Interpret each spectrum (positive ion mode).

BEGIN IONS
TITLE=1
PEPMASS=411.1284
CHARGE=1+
201.0909 28 C13H13O2+
215.1070 34 C14H15O2+
215.8134 34
217.0866 33 C13H13O3+
227.1069 40 C15H15O2+
231.1019 35 C14H15O3+
241.1226 29 C16H17O2+
243.1014 32 C15H15O3+
245.1176 31 C15H17O3+
255.1017 31 C16H15O3+
259.0965 34 C15H15O4+
273.1126 42 C16H17O4+
287.0913 41 C16H15O5+
287.1282 46 C17H19O4+
301.1067 49 C17H17O5+
301.1433 31
305.1013 33 C16H17O6+
315.0861 41 C17H15O6+ (C2H8O4 lost)
315.1222 53 C18H19O5+ (CH4O5 lost)
319.1147 31
329.1018 38 C18H17O6+ (CH6O4 lost)
329.1377 47
333.0967 46 C17H17O7+ (C2H6O3 lost)
333.1309 42
347.1118 69 C18H19O7+ (CH2O2 + H2O lost)
347.1481 64
357.1339 40
361.0913 41 C18H17O8+ (CH6O2 lost)
365.1221 72
375.1073 56 C19H19O8+ (2 H2O lost)
375.1436 100
379.1015 29 C18H19O9+ (CH4O lost)
379.1484 28
393.1181 71 C19H21O9+ (H2O lost)
393.1549 93
411.1248 44 precursor
END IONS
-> C19H23O10+; most likely C19H22O10 as [M+H]+. No structure assigned. Retention time: 731 s.

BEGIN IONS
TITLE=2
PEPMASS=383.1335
173.0963 16 C12H13O+
189.0913 19 C12H13O2+
201.0911 17 C13H13O2+
203.1067 17 C13H15O2+
213.0912 17 C14H13O2+
215.1071 28 C14H15O2+
217.0861 22 C13H13O3+
229.1230 18 C15H17O2+
231.1020 28 C14H15O3+
245.0817 24 C14H13O4+
245.1178 34 C15H17O3+
259.0969 32 C15H15O4+
259.1328 20 C16H19O3+
265.2277 100
273.1125 35 C16H17O4+
277.1070 23 C15H17O5+
283.2383 52
287.0915 31 C16H15O5+ (C2H8O4 lost)
287.1281 17 C17H19O4+ (CH4O5 lost)
291.1221 27 C16H19O5+ (C2H4O4 lost)
301.1074 36 C17H17O5+ (CH6O4 lost)
301.1436 20
305.1015 36 C16H17O6+ (C2H6O3 lost)
305.1366 20
319.1176 56 C17H19O6+ (CH2O2 + H2O lost)
319.1523 23
323.1096 20
329.1382 23
333.0959 24
337.1277 38 C17H21O7+ (CH2O2 lost)
347.1126 37 C18H19O7+ (2 H2O lost)
347.1482 28
365.1220 69
365.1584 31
365.2439 37
383.1301 27 precursor
END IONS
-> C18H23O9+; most likely C18H22O9 as [M+H]+. No structure assigned. Retention time: 728 s.

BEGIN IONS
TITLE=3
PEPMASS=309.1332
145.1011 30 C11H13+
147.0805 24 C10H11O+
157.1013 27 C12H13+
159.0806 26 C11H11O+
159.1170 30 C12H15+
161.0963 23 C11H13O+
173.0963 24 C12H13O+
175.0755 36 C11H11O2+
175.1118 46 C12H15O+
177.0916 28 C11H13O2+
185.0959 34 C13H13O+
187.0753 23 C12H11O2+
189.0913 45 C12H13O2+
199.1116 23 C14H15O+
203.0707 38 C12H11O3+
203.1068 69 C13H15O2+
207.1016 24 C12H15O3+
217.0865 46 C13H13O3+ (C3H8O3 lost)
217.1227 58 C14H17O2+ (C2H4O4 lost)
219.1014 26 C13H15O3+ (C3H6O3 lost)
221.1174 27 C13H17O3+ (C3H4O3 lost)
227.1066 24 C15H15O2+ (CH6O4 lost)
231.1017 57 C14H15O3+ (C2H6O3 lost)
235.0970 33 C13H15O4+ (C3H6O2 lost)
245.1174 82 C15H17O3+ (CH2O2 + H2O lost)
249.0759 30 C13H13O5+ (C3H8O lost)
249.1122 42 C14H17O4+ (C2H4O2 lost)
249.1244 28
263.0916 42 C14H15O5+ (C2H6O lost)
263.1274 85 C15H19O4+ (CH2O2 lost)
273.1118 39 C16H17O4+ (2 H2O lost)
277.1193 88
291.0856 53
291.1201 100
291.1596 25
309.1312 67 precursor
END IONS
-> C16H21O6+; most likely C16H20O6 as [M+H]+. No structure assigned. Retention time: 726 s.

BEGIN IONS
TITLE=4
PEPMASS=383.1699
173.0961 24 C12H13O+
201.0911 22 C13H13O2+
203.1066 25 C13H15O2+
213.0912 25
215.1069 31 C14H15O2+
217.0865 25 C13H13O3+
229.1222 23 C15H17O2+
231.1017 42 C14H15O3+
241.0858 22
241.1220 25 C16H17O2+
243.1016 22
245.0811 24
245.1177 36 C15H17O3+
259.0965 47
265.2276 100
273.1125 34 C16H17O4+
277.1065 30 C15H17O5+
283.2381 43
287.0913 37 C16H15O5+ (C3H12O3 lost)
287.1273 27 C17H19O4+ (C2H8O4 lost)
291.1224 38 C16H19O5+ (C3H8O3 lost)
301.1075 47 C17H17O5+ (C2H10O3 lost)
301.1439 37 C18H21O4+ (CH6O4 lost)
305.1012 47 C16H17O6+ (C3H10O2 lost)
305.1369 22
319.1172 63 C17H19O6+ (C2H8O2 lost)
319.1529 35
323.1092 25
329.1383 22 C19H21O5+ (3 H2O lost)
333.0956 25
337.1272 58
347.1126 49
347.1478 36
351.1042 26
365.1218 76
365.1585 34
END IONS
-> C19H27O8+; most likely C19H26O8 as [M+H]+. No structure assigned. Retention time: 727 s.

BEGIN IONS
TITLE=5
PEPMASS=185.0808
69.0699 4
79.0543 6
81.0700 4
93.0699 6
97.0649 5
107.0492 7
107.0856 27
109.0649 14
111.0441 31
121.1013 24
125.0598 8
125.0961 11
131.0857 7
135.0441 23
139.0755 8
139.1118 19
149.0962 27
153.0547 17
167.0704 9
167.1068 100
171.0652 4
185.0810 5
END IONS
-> Ion formula C9H13O4+; adduct and structure open. Retention time: 730 s.

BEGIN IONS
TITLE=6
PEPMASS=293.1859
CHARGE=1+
86.0965 60 C5H12N+
120.0809 38 C8H10N+
159.0805 4 C11H11O+
163.0753 5 C10H11O2+
173.0961 5 C12H13O+
180.1020 100 C10H14NO2+
187.1118 5 C13H15O+
201.0910 5 C13H13O2+ (C3H12N2O lost)
219.1017 4 C13H15O3+ (C3H10N2 lost)
229.1226 6 C15H17O2+ (CH8N2O lost)
247.0963 6
247.1329 6 C15H19O3+ (CH6N2 lost)
248.1287 4 C14H18NO3+ (C2H7N lost)
275.0890 4
275.1255 8
293.1867 15 precursor
END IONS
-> Tentatively COC(=O)C(Cc1ccccc1)NC(=O)C(N)CC(C)C or a related isomer (C16H24N2O3, [M+H]+). Likely class: Carboxylic acids and derivatives. Retention time: 728 s.
Ranked candidates for C16H24N2O3 [M+H]+: COC(=O)C(Cc1ccccc1)NC(=O)C(N)CC(C)C: 0.39; something else: 0.61

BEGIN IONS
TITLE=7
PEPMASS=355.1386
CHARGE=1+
91.0574 90
175.0757 19 C11H11O2+
177.0914 19 C11H13O2+
185.0961 18 C13H13O+
187.1122 19 C13H15O+
189.0913 26 C12H13O2+
203.1071 28 C13H15O2+
213.0913 19 C14H13O2+
215.1068 21 C14H15O2+
217.0867 27 C13H13O3+
217.1223 25 C14H17O2+
227.1067 18 C15H15O2+
229.1230 18 C15H17O2+
231.1019 37 C14H15O3+
235.0968 19 C13H15O4+
241.0860 18 C15H13O3+
245.1174 31 C15H17O3+
249.1122 21 C14H17O4+
259.0968 31 C15H15O4+ (C2H8O4 lost)
263.0913 18 C14H15O5+ (C3H8O3 lost)
263.1281 22 C15H19O4+ (C2H4O4 lost)
273.1122 40 C16H17O4+ (CH6O4 lost)
277.1046 41
277.1196 20
285.0099 100
291.0855 19
291.1224 60 C16H19O5+ (CH2O2 + H2O lost)
295.1322 34
301.1077 24 C17H17O5+ (3 H2O lost)
305.1136 20
309.1320 40
319.1173 60 C17H19O6+ (2 H2O lost)
319.1518 19
323.1280 28
337.0926 19
337.1257 60
END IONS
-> C17H23O8+; most likely C17H22O8 as [M+H]+. No structure assigned. Retention time: 728 s.

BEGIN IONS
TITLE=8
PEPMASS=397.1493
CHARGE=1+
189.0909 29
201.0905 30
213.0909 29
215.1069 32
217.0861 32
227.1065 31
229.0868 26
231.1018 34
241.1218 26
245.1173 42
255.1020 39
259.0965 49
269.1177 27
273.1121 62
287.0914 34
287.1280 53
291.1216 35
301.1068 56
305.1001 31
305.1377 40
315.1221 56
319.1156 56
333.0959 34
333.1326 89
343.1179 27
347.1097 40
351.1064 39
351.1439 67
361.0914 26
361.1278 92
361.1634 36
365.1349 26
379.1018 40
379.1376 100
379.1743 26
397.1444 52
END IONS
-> Losses from the precursor: 2 H2O to 361.1278, CH2O2 to 351.1439, CH2O2 + H2O to 333.1326, C6H12O6 to 217.0861. Retention time: 730 s.

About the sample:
Listed for the study as a whole: Synechococcus, environmental samples
Acquired on: Q Exactive HF
Preparation in this study: Extracts analysed by reversed-phase LC-MS/MS on a Q Exactive HF in positive mode; triplicate injections.
Sample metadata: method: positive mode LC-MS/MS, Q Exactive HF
Dataset: DOM Interlab-LCMS 2021 - Lab24
